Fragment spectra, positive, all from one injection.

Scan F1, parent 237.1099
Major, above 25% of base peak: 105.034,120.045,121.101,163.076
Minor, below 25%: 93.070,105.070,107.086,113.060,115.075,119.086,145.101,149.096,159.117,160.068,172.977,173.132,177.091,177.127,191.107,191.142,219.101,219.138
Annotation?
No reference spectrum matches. No confident formula. Fragments with one fitting formula: 121.101 C9H13+, 115.075 C6H11O2+, 113.060 C6H9O2+, 107.086 C8H11+, 93.070 C7H9+. RT 7.7 min.

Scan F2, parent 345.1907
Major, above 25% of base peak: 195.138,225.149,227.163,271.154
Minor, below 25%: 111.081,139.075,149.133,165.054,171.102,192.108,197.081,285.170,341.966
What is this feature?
Likely formula C17H28O7 ([M+H]+, ion C17H29O7+). (p = 0.83). RT 7.9 min.

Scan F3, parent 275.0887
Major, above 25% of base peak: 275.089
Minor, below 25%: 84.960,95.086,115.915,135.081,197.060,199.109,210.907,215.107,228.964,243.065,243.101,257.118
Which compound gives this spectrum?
The ion is C13H16NaO5+. This ion alone may not settle the call. RT 7.8 min.

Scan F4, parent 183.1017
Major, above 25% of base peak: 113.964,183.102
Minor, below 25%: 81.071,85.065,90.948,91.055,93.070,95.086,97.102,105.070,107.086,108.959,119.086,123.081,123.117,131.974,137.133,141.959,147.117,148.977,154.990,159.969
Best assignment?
Tentative composition C10H15O3+. RT 7.4 min.

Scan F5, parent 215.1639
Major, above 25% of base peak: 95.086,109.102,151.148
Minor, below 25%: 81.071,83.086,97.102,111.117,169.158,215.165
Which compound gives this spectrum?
Likely formula C12H22O3 ([M+H]+, ion C12H23O3+). (p = 0.84). RT 7.8 min.

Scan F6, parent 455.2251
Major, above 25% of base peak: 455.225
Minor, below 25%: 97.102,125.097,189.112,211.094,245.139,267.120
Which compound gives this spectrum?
Tentative composition C21H36NaO9+. RT 7.8 min.

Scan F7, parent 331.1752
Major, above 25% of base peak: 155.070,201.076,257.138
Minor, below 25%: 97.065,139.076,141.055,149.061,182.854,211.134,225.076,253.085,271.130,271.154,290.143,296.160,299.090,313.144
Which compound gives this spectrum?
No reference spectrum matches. Formula candidates: C16H27O7+ 0.81. The first would be C16H26O7 as [M+H]+. Neutral losses: C2H4O2 to 271.154. Fragments with one fitting formula: 155.070 C8H11O3+, 141.055 C7H9O3+. RT 7.3 min.

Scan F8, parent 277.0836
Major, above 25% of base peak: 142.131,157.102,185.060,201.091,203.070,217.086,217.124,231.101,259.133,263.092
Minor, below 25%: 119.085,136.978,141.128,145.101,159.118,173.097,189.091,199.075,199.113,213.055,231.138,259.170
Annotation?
Tentative composition C13H18KO4+. This ion alone may not settle the call. RT 7.5 min.

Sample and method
Source given for the study: environmental samples
MS platform: Q Exactive
Preparation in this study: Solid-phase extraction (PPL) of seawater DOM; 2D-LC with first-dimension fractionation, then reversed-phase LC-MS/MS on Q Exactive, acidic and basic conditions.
Sample: material: seawater dissolved organic matter; method: acidic mobile phase; setting: surface seawater, pier
Data set: 2D-DOM I
